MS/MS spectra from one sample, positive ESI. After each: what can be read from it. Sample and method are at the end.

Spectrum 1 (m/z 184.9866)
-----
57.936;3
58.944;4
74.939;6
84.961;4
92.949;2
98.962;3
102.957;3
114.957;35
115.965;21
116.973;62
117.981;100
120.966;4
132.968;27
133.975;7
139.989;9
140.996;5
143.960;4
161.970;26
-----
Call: Reads as inorganic or metal-containing ion. Observed at 5.7 min.

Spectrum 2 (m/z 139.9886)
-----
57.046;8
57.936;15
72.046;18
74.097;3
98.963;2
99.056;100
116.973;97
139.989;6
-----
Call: Unknown. Observed at 5.7 min.

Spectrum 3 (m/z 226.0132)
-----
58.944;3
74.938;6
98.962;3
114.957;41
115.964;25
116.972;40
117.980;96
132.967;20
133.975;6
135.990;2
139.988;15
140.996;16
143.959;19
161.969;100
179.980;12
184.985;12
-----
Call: Reads as inorganic or metal-containing ion. Observed at 5.7 min.

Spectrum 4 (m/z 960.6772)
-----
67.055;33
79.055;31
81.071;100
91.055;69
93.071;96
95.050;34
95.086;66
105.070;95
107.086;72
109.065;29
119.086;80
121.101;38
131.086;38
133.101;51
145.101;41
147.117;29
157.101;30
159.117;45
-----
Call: Fragments with one fitting formula: 105.070 C8H9+, 93.071 C7H9+, 81.071 C6H9+. Observed at 5.7 min.

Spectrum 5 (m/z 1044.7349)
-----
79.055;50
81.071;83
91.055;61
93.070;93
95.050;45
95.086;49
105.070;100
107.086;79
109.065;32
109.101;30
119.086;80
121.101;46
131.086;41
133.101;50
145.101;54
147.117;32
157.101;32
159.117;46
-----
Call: Fragments with one fitting formula: 105.070 C8H9+, 93.070 C7H9+, 81.071 C6H9+. Observed at 5.7 min.

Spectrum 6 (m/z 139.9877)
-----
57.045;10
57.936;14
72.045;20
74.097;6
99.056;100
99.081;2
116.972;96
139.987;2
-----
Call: Reads as inorganic or metal-containing ion. A better scan would help confirm this. Observed at 5.7 min.

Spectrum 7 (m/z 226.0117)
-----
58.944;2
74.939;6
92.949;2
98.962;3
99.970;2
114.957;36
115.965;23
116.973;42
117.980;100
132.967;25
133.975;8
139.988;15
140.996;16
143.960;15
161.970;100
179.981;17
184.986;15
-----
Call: Reads as inorganic or metal-containing ion. Observed at 5.7 min.

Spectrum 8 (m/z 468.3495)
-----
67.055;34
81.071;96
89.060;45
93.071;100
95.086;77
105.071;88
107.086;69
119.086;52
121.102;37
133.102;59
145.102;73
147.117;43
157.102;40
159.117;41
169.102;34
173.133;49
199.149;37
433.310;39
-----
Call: Tentative composition C30H46NO3+. Observed at 5.7 min.

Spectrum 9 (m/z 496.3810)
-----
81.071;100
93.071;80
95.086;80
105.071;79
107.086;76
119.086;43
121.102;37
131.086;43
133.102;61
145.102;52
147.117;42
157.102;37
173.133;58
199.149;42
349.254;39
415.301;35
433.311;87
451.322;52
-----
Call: Neutral losses: C2H7N to 451.322. Tentative composition C32H50NO3+. The call may need more than this one scan. Observed at 5.8 min.

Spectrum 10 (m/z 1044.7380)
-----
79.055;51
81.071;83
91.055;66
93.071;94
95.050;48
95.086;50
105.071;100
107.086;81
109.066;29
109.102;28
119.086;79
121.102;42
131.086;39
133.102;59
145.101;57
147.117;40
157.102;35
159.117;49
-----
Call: Fragments with one fitting formula: 105.071 C8H9+, 93.071 C7H9+, 81.071 C6H9+. Observed at 5.8 min.

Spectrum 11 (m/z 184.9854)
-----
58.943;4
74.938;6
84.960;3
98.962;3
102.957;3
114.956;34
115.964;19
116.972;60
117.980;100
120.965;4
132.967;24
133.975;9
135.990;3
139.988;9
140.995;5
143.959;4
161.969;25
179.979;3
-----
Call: Reads as inorganic or metal-containing ion. Observed at 5.8 min.

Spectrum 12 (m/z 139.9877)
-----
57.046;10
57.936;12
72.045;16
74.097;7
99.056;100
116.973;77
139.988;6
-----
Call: Reads as inorganic or metal-containing ion. A better scan would help confirm this. Observed at 5.8 min.

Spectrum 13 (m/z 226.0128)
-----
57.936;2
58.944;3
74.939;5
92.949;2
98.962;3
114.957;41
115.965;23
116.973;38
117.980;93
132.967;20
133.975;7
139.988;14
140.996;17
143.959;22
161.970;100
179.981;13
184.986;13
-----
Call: Reads as inorganic or metal-containing ion. Observed at 5.8 min.

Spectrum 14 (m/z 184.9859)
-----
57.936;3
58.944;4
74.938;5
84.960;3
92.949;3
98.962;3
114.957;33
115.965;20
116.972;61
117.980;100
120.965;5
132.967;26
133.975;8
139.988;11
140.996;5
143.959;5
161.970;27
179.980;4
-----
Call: Reads as inorganic or metal-containing ion. Observed at 5.8 min.

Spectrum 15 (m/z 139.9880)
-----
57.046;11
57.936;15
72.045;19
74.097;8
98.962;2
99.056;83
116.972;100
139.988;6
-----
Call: Reads as inorganic or metal-containing ion. A better scan would help confirm this. Observed at 5.8 min.

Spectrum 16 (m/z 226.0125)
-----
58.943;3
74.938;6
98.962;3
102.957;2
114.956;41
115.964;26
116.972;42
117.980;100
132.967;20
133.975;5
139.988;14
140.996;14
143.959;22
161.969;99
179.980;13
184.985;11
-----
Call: Reads as inorganic or metal-containing ion. Observed at 5.8 min.

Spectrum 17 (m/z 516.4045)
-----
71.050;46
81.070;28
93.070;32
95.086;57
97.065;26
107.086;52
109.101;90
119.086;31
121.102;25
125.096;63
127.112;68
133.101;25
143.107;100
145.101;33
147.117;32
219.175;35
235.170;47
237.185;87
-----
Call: Tentative composition C32H54NO4+. Observed at 5.8 min.

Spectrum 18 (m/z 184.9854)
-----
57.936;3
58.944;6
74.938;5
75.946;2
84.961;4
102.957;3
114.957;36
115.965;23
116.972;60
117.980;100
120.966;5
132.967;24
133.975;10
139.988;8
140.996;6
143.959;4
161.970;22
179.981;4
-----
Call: Reads as inorganic or metal-containing ion. Observed at 5.9 min.

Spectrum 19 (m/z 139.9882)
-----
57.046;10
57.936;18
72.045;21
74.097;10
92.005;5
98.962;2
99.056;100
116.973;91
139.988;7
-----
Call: Not annotated. Observed at 5.9 min.

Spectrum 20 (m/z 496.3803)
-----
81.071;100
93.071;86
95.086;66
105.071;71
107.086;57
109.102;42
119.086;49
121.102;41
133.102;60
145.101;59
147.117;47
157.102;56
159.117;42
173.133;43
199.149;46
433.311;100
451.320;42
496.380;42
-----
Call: Tentative composition C32H50NO3+. This ion alone may not settle the call. Observed at 5.9 min.

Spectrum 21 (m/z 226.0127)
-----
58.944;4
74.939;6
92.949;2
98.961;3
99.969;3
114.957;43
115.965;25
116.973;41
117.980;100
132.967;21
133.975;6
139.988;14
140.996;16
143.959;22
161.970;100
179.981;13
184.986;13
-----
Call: Reads as inorganic or metal-containing ion. Observed at 5.9 min.

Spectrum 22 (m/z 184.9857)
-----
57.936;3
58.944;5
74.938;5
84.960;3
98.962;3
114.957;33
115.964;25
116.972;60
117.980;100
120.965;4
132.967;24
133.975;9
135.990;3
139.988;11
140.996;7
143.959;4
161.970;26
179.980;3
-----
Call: Reads as inorganic or metal-containing ion. Observed at 5.9 min.

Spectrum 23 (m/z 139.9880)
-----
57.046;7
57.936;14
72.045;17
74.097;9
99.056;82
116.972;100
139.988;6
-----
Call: Reads as inorganic or metal-containing ion. A better scan would help confirm this. Observed at 5.9 min.

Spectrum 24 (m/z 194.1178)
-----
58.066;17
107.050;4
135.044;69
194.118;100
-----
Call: Neutral losses: C3H9N to 135.044. Ion C11H16NO2+, likely [M]+ of C11H16NO2; structure open. Observed at 5.9 min.
Structure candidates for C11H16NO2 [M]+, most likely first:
(4-carboxyphenyl)methyl-trimethylazanium, C[N+](C)(C)Cc1ccc(C(=O)O)cc1 57%
(3-carboxyphenyl)methyl-trimethylazanium, C[N+](C)(C)Cc1cccc(C(=O)O)c1 6%
not listed 37%

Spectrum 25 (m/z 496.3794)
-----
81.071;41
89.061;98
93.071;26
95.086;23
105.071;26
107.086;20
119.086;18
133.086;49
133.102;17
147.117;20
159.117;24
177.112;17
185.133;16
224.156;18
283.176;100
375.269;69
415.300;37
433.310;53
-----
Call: Tentative composition C32H50NO3+. This ion alone may not settle the call. Observed at 5.9 min.

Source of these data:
Organism: Globba schomburgkii
MS platform: Q Exactive
Method: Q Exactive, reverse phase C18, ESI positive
Material: leaves
Extract: ethyl acetate (100%)
Data set: sdiv ecometabolomics toydataset
Tags: ecometabolomics
